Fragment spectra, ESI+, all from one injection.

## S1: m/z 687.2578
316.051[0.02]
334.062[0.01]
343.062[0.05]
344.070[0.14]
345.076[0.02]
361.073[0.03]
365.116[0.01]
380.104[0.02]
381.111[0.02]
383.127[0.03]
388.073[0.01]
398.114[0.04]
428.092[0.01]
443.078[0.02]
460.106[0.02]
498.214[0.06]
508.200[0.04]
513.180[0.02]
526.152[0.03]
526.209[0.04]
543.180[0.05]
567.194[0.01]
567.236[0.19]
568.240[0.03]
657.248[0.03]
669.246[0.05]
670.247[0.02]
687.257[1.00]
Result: Mass differences fit H2O to 669.246, CH2O to 657.248. Eluted at 4.4 min.

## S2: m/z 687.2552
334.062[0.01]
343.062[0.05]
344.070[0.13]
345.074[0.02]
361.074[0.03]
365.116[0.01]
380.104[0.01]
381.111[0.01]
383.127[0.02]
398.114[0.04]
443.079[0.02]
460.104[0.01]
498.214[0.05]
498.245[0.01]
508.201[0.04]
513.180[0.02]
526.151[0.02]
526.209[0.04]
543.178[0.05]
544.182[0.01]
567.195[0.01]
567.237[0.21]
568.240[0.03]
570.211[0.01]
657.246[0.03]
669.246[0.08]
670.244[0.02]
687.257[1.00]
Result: Mass differences fit H2O to 669.246, CH2O to 657.246. Formula candidates: C34H40FN2O12+ (96% of fragment height); C37H39N2O11+ (96% of fragment height). The first would be C34H39FN2O12 as [M+H]+. Under C34H40FN2O12+: peaks explained: 669.246 C34H38FN2O11+, 657.246 C33H38FN2O11+, 526.151 C27H25FNO9+, 498.245 C32H33FNO3+, 460.104 C22H19FNO9+, 443.079 C22H16FO9+, 381.111 C17H18FN2O7+. Eluted at 4.4 min.

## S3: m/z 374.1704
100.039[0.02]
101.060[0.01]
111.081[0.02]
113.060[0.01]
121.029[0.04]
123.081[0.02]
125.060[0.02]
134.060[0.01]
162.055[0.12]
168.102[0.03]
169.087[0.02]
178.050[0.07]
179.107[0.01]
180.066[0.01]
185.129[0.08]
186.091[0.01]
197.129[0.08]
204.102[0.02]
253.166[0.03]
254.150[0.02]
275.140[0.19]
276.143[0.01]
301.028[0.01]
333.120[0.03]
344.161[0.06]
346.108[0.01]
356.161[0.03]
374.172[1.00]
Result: Ion C19H24N3O5+, likely [M+H]+ of C19H23N3O5; structure open. Eluted at 4.4 min.
Peak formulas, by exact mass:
100.039 C4H6NO2+
101.060 C5H9O2+
111.081 C7H11O+
113.060 C6H9O2+
121.029 C7H5O2+
123.081 C8H11O+
125.060 C7H9O2+
134.060 C8H8NO+
162.055 C9H8NO2+
168.102 C9H14NO2+
169.087 C9H13O3+
178.050 C9H8NO3+
179.107 C11H15O2+
180.066 C9H10NO3+
185.129 C9H17N2O2+
186.091 C12H12NO+
197.129 C10H17N2O2+
204.102 C12H14NO2+
254.150 C12H20N3O3+
275.140 C15H19N2O3+ (C4H5NO2 lost)
344.161 C18H22N3O4+ (CH2O lost)
356.161 C19H22N3O4+ (H2O lost)
374.172 C19H24N3O5+ precursor

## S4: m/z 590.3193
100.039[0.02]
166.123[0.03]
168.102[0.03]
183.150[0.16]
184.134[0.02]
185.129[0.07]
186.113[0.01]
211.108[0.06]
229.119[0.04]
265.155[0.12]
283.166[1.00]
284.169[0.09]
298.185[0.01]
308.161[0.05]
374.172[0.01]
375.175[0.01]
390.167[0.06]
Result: Ion C29H44N5O8+, likely [M+H]+ of C29H43N5O8; structure open. This scan alone may not settle the call. Eluted at 4.4 min.
Peak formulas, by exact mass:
183.150 C10H19N2O+
185.129 C9H17N2O2+
211.108 C10H15N2O3+
265.155 C14H21N2O3+
283.166 C14H23N2O4+
308.161 C15H22N3O4+
390.167 C19H24N3O6+

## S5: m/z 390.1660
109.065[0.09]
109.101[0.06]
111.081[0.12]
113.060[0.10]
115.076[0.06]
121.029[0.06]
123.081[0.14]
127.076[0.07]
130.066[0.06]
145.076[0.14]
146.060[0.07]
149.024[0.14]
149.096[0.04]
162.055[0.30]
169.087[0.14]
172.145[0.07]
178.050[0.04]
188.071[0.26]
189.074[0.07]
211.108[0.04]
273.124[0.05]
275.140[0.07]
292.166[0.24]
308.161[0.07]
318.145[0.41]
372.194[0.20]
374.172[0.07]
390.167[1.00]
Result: Best ion formula, uncertain: C19H24N3O6+. Another ion of the same compound would help confirm this. Eluted at 4.4 min.
Peak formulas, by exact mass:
109.065 C7H9O+
109.101 C8H13+
111.081 C7H11O+
113.060 C6H9O2+
115.076 C6H11O2+
121.029 C7H5O2+
123.081 C8H11O+
127.076 C7H11O2+
130.066 C9H8N+
145.076 C9H9N2+
146.060 C9H8NO+
149.024 C8H5O3+
149.096 C10H13O+
162.055 C9H8NO2+
169.087 C9H13O3+
172.145 C8H18N3O+
178.050 C9H8NO3+
188.071 C11H10NO2+
211.108 C10H15N2O3+
273.124 C15H17N2O3+
275.140 C15H19N2O3+
292.166 C15H22N3O3+ (C4H2O3 lost)
308.161 C15H22N3O4+ (C4H2O2 lost)
318.145 C16H20N3O4+ (C3H4O2 lost)
390.167 C19H24N3O6+ precursor

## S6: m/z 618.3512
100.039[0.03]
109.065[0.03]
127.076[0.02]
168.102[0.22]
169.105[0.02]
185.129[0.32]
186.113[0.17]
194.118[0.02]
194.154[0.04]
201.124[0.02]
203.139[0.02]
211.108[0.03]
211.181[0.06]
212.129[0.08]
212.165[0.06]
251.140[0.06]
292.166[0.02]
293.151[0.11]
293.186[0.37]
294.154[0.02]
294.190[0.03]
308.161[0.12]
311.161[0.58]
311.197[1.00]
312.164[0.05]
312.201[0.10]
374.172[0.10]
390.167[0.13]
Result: Best ion formula, uncertain: C31H48N5O8+. Eluted at 4.5 min.
Peak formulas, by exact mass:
168.102 C9H14NO2+
185.129 C9H17N2O2+
186.113 C9H16NO3+
211.181 C12H23N2O+
212.129 C11H18NO3+
212.165 C12H22NO2+
251.140 C13H19N2O3+
293.151 C15H21N2O4+
293.186 C16H25N2O3+
308.161 C15H22N3O4+
311.161 C15H23N2O5+
311.197 C16H27N2O4+
374.172 C19H24N3O5+
390.167 C19H24N3O6+

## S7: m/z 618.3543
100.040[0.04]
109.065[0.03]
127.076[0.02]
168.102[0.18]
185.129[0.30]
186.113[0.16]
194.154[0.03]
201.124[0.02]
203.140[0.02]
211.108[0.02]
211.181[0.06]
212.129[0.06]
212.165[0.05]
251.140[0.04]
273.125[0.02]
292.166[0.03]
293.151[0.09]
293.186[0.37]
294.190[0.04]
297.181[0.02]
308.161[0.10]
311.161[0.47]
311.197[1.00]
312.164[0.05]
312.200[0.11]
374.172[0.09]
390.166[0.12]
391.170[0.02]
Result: Best ion formula, uncertain: C31H48N5O8+. Eluted at 4.5 min.
Peak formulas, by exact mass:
168.102 C9H14NO2+
185.129 C9H17N2O2+
186.113 C9H16NO3+
211.181 C12H23N2O+
212.129 C11H18NO3+
212.165 C12H22NO2+
293.151 C15H21N2O4+
293.186 C16H25N2O3+
308.161 C15H22N3O4+
311.161 C15H23N2O5+
311.197 C16H27N2O4+
374.172 C19H24N3O5+
390.166 C19H24N3O6+

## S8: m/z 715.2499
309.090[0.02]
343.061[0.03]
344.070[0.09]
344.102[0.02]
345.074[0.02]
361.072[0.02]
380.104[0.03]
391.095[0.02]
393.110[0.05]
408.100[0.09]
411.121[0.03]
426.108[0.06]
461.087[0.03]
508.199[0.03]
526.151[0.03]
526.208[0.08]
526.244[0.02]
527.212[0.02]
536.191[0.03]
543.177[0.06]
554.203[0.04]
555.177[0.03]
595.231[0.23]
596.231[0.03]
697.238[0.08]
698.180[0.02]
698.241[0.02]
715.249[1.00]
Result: Mass differences fit H2O to 697.238. Formula candidates: C38H39N2O12+ (96% of fragment height). Eluted at 4.5 min.

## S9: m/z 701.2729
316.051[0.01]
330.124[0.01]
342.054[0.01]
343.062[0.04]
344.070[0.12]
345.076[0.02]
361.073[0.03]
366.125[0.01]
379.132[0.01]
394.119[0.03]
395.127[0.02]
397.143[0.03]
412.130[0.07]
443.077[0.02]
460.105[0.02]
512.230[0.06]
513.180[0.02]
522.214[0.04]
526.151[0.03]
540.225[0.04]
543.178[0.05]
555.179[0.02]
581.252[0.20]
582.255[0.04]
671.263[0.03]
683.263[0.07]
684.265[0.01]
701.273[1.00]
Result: Mass differences fit H2O to 683.263, CH2O to 671.263. Formula candidates: C38H41N2O11+ (100% of fragment height). Eluted at 4.5 min.

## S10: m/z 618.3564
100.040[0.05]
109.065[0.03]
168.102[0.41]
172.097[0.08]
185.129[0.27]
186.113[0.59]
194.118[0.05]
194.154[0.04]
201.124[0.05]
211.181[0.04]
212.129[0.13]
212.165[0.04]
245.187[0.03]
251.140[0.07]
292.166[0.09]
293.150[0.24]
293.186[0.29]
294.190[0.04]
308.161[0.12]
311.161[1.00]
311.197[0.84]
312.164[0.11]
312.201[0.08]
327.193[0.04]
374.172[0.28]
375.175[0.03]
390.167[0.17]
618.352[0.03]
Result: Fragments with one fitting formula: 172.097 C8H14NO3+, 100.040 C4H6NO2+. Eluted at 4.5 min.

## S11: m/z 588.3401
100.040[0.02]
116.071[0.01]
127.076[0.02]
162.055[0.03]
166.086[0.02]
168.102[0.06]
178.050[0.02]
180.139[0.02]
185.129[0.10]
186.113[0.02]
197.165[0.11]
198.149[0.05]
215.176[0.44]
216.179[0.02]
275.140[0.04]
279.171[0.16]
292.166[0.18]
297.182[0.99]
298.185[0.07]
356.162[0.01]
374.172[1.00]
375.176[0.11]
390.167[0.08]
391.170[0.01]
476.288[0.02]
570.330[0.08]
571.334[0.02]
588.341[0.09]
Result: Ion C30H46N5O7+, likely [M+H]+ of C30H45N5O7; structure open. Eluted at 4.5 min.
Peak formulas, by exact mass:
168.102 C9H14NO2+
185.129 C9H17N2O2+
197.165 C11H21N2O+
198.149 C11H20NO2+
215.176 C11H23N2O2+
279.171 C15H23N2O3+
292.166 C15H22N3O3+
297.182 C15H25N2O4+
374.172 C19H24N3O5+
390.167 C19H24N3O6+
570.330 C30H44N5O6+ (H2O lost)
588.341 C30H46N5O7+ precursor

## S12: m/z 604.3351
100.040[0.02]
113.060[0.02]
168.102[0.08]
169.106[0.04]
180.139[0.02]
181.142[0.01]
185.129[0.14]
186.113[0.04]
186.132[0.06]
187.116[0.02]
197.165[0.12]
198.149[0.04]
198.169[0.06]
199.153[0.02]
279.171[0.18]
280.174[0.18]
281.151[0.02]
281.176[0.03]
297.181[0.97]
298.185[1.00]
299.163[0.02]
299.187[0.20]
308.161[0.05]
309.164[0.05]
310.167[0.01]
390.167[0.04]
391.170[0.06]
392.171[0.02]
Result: Ion C30H46N5O8+, likely [M+H]+ of C30H45N5O8; structure open. Another ion of the same compound would help confirm this. Eluted at 4.6 min.
Peak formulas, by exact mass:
168.102 C9H14NO2+
185.129 C9H17N2O2+
197.165 C11H21N2O+
279.171 C15H23N2O3+
297.181 C15H25N2O4+
308.161 C15H22N3O4+
390.167 C19H24N3O6+

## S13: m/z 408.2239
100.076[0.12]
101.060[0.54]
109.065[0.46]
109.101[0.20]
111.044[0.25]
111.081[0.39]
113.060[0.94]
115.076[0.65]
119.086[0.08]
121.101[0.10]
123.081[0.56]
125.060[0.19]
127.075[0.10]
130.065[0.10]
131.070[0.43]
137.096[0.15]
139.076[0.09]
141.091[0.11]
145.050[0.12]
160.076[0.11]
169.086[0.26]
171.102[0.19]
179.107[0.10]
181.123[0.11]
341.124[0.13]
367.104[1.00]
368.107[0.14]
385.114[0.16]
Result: Ion C18H34NO9+, likely [M+NH4]+ of C18H30O9; structure open. Eluted at 4.7 min.
Peak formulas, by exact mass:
101.060 C5H9O2+
109.065 C7H9O+
109.101 C8H13+
111.044 C6H7O2+
111.081 C7H11O+
113.060 C6H9O2+
115.076 C6H11O2+
119.086 C9H11+
121.101 C9H13+
123.081 C8H11O+
125.060 C7H9O2+
127.075 C7H11O2+
131.070 C6H11O3+
137.096 C9H13O+
139.076 C8H11O2+
141.091 C8H13O2+
145.050 C6H9O4+
160.076 C10H10NO+
169.086 C9H13O3+
171.102 C9H15O3+
179.107 C11H15O2+
181.123 C11H17O2+

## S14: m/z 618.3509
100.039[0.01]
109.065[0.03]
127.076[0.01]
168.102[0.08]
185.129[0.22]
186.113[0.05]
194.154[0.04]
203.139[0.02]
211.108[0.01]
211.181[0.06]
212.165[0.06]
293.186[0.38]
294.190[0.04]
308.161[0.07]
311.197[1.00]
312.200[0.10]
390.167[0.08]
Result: Best ion formula, uncertain: C31H48N5O8+. Eluted at 4.8 min.
Peak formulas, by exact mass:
168.102 C9H14NO2+
185.129 C9H17N2O2+
186.113 C9H16NO3+
211.181 C12H23N2O+
212.165 C12H22NO2+
293.186 C16H25N2O3+
308.161 C15H22N3O4+
311.197 C16H27N2O4+
390.167 C19H24N3O6+

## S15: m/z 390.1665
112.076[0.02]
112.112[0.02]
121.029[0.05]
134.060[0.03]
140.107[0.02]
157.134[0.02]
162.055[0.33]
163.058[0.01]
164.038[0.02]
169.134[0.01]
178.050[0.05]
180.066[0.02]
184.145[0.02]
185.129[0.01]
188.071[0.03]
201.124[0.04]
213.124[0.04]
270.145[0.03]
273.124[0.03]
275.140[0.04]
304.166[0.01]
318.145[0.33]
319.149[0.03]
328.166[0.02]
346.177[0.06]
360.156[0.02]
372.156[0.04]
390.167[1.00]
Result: Best ion formula, uncertain: C19H24N3O6+. Eluted at 4.8 min.
Peak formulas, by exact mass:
112.076 C6H10NO+
112.112 C7H14N+
121.029 C7H5O2+
134.060 C8H8NO+
140.107 C8H14NO+
157.134 C8H17N2O+
162.055 C9H8NO2+
178.050 C9H8NO3+
180.066 C9H10NO3+
184.145 C9H18N3O+
185.129 C9H17N2O2+
188.071 C11H10NO2+
201.124 C9H17N2O3+
213.124 C10H17N2O3+
270.145 C12H20N3O4+
273.124 C15H17N2O3+
275.140 C15H19N2O3+
318.145 C16H20N3O4+ (C3H4O2 lost)
328.166 C18H22N3O3+ (CH2O3 lost)
346.177 C18H24N3O4+ (CO2 lost)
360.156 C18H22N3O5+ (CH2O lost)
372.156 C19H22N3O5+ (H2O lost)
390.167 C19H24N3O6+ precursor

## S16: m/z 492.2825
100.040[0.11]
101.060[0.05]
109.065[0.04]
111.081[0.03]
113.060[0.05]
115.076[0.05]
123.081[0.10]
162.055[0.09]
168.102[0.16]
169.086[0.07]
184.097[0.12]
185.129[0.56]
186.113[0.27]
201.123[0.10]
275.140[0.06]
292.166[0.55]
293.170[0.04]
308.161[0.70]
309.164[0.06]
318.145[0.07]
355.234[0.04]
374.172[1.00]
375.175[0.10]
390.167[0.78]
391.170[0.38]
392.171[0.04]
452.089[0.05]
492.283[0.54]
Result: Fragments with one fitting formula: 123.081 C8H11O+, 113.060 C6H9O2+, 100.040 C4H6NO2+. Eluted at 4.8 min.

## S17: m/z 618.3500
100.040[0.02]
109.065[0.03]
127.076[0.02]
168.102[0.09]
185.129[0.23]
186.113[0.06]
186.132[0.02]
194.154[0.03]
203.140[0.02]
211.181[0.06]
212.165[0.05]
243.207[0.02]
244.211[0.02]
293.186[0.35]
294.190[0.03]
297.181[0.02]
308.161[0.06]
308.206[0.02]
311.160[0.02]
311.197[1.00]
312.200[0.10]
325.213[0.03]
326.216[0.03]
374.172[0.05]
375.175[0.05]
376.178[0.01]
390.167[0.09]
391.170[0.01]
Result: Best ion formula, uncertain: C31H48N5O8+. Eluted at 4.9 min.
Peak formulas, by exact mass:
168.102 C9H14NO2+
185.129 C9H17N2O2+
186.113 C9H16NO3+
211.181 C12H23N2O+
212.165 C12H22NO2+
293.186 C16H25N2O3+
308.161 C15H22N3O4+
311.197 C16H27N2O4+
374.172 C19H24N3O5+
375.175 C16H27N2O8+
390.167 C19H24N3O6+

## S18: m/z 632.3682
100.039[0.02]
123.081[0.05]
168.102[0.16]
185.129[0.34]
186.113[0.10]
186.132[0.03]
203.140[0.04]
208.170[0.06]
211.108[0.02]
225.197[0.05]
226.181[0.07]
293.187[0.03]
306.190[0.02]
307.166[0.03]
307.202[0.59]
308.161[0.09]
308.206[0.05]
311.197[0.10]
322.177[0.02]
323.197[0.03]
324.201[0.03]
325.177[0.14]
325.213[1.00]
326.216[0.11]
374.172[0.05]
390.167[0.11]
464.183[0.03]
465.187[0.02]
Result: Best ion formula, uncertain: C32H50N5O8+. This scan alone may not settle the call. Eluted at 4.9 min.
Peak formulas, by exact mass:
123.081 C8H11O+
168.102 C9H14NO2+
185.129 C9H17N2O2+
186.113 C9H16NO3+
203.140 C9H19N2O3+
208.170 C13H22NO+
225.197 C13H25N2O+
226.181 C13H24NO2+
307.202 C17H27N2O3+
308.161 C15H22N3O4+
311.197 C16H27N2O4+
325.177 C16H25N2O5+
325.213 C17H29N2O4+
374.172 C19H24N3O5+
390.167 C19H24N3O6+
Possible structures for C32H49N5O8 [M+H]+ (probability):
8% Phototemtide B, CCCC1CC(=O)NCC(=O)NC(C(C)C)C(=O)NC(Cc2ccccc2)C(=O)NC(C(C)O)C(=O)NC(C(C)CC)C(=O)O1
3% CC(C)CC(NC(=O)C(NO)C(C)C)C(=O)NC(Cc1ccccc1)C(=O)C(=O)C=CC(CCC(N)=O)NC(=O)OC(C)(C)C
89% none of these

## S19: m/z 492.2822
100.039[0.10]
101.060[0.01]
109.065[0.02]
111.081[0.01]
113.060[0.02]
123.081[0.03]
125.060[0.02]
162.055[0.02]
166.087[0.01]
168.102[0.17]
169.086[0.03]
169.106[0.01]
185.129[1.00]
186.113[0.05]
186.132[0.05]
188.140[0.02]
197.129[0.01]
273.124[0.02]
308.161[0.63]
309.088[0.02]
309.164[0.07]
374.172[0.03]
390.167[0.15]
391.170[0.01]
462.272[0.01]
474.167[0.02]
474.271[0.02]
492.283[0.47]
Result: Fragments with one fitting formula: 100.039 C4H6NO2+. Eluted at 4.9 min.

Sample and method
Source: Streptomyces sp.
Acquired on: Q Exactive
Method: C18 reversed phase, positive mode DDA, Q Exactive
Material: culture extract
Time: 14 days
Extract: methanol
Medium: ISP-2 agar
Study: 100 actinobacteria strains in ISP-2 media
